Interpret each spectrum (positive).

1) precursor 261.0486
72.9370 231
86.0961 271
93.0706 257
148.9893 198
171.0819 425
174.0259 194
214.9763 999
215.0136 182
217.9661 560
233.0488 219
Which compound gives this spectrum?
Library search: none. No formula scored well.

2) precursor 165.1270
63.9276 310
67.0548 499 C5H7+
69.0337 999 C4H5O+
69.0691 262 C5H9+
79.0549 336 C6H7+
81.0695 313 C6H9+
90.9923 326
119.0870 434
121.9643 301
165.1245 254
Best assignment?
C11H17O+; most likely C11H16O as [M+H]+. No structure assigned.

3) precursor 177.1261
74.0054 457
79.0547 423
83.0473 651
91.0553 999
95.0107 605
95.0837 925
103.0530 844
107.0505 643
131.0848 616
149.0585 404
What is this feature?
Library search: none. No formula scored well. Mass differences fit C2H6O to 131.0848. By mass alone: 131.0848 C10H11+, 79.0547 C6H7+.

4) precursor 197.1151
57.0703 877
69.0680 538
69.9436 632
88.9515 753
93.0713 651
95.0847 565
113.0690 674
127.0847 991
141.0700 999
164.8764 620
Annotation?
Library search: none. No formula scored well. By mass alone: 57.0703 C4H9+.

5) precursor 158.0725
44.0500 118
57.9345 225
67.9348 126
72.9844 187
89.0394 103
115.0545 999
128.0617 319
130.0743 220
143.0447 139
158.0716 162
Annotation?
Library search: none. No formula scored well. Mass differences fit CH2O to 128.0617. By mass alone: 115.0545 C9H7+, 89.0394 C7H5+, 44.0500 C2H6N+.

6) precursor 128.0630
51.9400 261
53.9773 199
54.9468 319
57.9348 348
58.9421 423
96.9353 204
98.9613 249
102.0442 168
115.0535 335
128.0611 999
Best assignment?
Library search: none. No formula scored well.

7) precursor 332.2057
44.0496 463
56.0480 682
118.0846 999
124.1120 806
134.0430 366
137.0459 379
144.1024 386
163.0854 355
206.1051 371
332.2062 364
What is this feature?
Ion formula probably C16H30NO6+. This spectrum alone may not be enough to confirm it.

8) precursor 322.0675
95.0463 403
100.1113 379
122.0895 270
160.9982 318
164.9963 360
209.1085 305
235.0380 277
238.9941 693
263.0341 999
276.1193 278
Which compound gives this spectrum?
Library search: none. No formula scored well. By mass alone: 100.1113 C6H14N+.

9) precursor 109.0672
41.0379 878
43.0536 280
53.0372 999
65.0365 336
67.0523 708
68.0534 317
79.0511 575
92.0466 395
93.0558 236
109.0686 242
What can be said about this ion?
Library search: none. No formula scored well.

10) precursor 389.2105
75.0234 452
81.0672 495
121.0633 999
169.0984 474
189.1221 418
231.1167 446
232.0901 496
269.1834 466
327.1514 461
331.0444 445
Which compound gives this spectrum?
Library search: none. No formula scored well.

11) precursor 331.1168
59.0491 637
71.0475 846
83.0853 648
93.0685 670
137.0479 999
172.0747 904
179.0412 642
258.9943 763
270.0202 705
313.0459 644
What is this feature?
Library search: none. No formula scored well. By mass alone: 83.0853 C6H11+, 59.0491 C3H7O+.

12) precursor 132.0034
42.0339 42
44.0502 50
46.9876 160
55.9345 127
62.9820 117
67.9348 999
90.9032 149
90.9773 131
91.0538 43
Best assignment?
Likely inorganic or metal-containing ion.

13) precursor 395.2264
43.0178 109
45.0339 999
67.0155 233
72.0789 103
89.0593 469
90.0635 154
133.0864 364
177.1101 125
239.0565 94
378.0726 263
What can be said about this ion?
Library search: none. No formula scored well. By mass alone: 133.0864 C6H13O3+, 89.0593 C4H9O2+, 45.0339 C2H5O+, 43.0178 C2H3O+.

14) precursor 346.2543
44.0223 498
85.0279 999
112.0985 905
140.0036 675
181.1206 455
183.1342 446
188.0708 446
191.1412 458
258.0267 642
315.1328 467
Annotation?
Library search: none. No formula scored well. By mass alone: 85.0279 C4H5O2+.

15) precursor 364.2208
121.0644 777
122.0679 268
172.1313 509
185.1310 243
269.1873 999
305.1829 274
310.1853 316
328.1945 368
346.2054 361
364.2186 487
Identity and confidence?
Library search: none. No formula scored well.

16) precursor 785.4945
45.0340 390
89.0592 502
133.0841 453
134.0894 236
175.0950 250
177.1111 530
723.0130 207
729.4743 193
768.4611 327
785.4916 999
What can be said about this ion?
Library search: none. No formula scored well. By mass alone: 89.0592 C4H9O2+, 45.0340 C2H5O+.

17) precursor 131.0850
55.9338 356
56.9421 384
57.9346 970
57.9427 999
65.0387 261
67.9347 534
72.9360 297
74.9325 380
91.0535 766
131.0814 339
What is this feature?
Ion formula probably C10H11+. This spectrum alone may not be enough to confirm it. Some main peaks are unassigned, so the spectrum may be mixed.

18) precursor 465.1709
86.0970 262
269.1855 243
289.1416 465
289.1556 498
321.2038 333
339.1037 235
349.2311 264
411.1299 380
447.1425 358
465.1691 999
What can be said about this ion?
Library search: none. No formula scored well. By mass alone: 86.0970 C5H12N+.

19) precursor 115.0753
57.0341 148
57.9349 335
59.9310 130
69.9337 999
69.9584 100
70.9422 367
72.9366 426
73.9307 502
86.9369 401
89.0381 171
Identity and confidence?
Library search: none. No formula scored well. By mass alone: 57.0341 C3H5O+.

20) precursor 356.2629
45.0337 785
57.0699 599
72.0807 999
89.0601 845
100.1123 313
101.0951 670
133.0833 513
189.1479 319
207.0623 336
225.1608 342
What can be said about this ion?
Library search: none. No formula scored well. By mass alone: 100.1123 C6H14N+, 89.0601 C4H9O2+, 72.0807 C4H10N+, 57.0699 C4H9+, 45.0337 C2H5O+.

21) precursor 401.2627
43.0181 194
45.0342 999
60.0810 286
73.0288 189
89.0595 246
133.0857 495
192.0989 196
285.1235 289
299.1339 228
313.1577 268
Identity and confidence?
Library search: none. No formula scored well. By mass alone: 89.0595 C4H9O2+, 73.0288 C3H5O2+, 60.0810 C3H10N+, 45.0342 C2H5O+, 43.0181 C2H3O+.

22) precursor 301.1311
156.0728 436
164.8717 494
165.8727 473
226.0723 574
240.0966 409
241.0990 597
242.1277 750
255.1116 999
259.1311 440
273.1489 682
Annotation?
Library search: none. No formula scored well.

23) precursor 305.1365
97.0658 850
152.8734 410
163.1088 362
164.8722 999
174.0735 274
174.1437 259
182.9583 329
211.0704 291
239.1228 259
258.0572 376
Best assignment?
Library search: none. No formula scored well. By mass alone: 97.0658 C6H9O+.

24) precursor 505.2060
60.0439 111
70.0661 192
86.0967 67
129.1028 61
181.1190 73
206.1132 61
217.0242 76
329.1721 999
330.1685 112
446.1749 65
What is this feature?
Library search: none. No formula scored well. Mass differences fit C6H8O6 to 329.1721. By mass alone: 129.1028 C6H13N2O+, 86.0967 C5H12N+, 70.0661 C4H8N+, 60.0439 C2H6NO+.

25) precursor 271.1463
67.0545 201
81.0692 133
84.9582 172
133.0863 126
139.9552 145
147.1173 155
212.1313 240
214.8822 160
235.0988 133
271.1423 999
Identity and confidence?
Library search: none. No formula scored well. By mass alone: 147.1173 C11H15+, 67.0545 C5H7+.

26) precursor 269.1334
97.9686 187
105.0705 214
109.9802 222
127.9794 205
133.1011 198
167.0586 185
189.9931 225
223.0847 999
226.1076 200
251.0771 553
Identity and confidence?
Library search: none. No formula scored well. By mass alone: 133.1011 C10H13+, 105.0705 C8H9+.

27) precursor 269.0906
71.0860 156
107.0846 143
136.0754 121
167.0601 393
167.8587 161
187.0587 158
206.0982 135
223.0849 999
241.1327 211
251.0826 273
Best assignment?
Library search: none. Candidate ion formulas, none certain: C15H13N2O3+, score 0.65. Top candidate: [M+H]+ of C15H12N2O3. If C15H13N2O3+: peaks explained: 251.0826 C15H11N2O2+, 223.0849 C14H11N2O+, 167.0601 C11H7N2+. Mass differences fit CH2O2 to 223.0849.

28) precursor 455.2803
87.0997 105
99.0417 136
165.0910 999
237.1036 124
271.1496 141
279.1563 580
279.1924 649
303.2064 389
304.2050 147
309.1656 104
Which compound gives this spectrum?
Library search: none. No formula scored well.

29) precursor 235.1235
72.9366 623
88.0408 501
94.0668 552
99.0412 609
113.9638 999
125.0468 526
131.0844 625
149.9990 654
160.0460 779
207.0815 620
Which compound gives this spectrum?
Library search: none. No formula scored well.

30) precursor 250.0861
96.9583 147
105.0322 157 C7H5O+
106.0732 157
150.0903 194
151.0595 132
155.8672 136
162.1100 205
204.0805 999 C15H10N+
217.8538 153
232.0746 528 C16H10NO+
Best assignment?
C16H12NO2+; most likely C16H11NO2 as [M+H]+. No structure assigned.

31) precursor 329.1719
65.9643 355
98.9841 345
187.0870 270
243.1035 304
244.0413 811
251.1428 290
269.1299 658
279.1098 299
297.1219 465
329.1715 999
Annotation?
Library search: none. No formula scored well.

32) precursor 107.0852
53.0396 252 C4H5+
55.0176 145
55.0539 118 C4H7+
67.0568 175
72.9372 104
77.0393 999 C6H5+
79.0542 253 C6H7+
81.0345 99
91.0538 520 C7H7+
105.0701 91
Identity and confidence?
Composition C8H11+; not identified further. This scan alone may not settle the call.

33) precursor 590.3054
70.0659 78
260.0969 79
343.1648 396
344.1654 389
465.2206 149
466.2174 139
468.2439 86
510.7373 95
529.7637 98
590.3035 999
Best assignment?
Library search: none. No formula scored well. By mass alone: 70.0659 C4H8N+.

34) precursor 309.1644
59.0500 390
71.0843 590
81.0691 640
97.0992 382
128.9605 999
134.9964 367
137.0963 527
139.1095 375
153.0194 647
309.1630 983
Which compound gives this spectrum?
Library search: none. No formula scored well. By mass alone: 71.0843 C5H11+, 59.0500 C3H7O+.

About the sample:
Sample origin: Homo sapiens
Mass spectrometer: 6545 Q-TOF LC/MS
Study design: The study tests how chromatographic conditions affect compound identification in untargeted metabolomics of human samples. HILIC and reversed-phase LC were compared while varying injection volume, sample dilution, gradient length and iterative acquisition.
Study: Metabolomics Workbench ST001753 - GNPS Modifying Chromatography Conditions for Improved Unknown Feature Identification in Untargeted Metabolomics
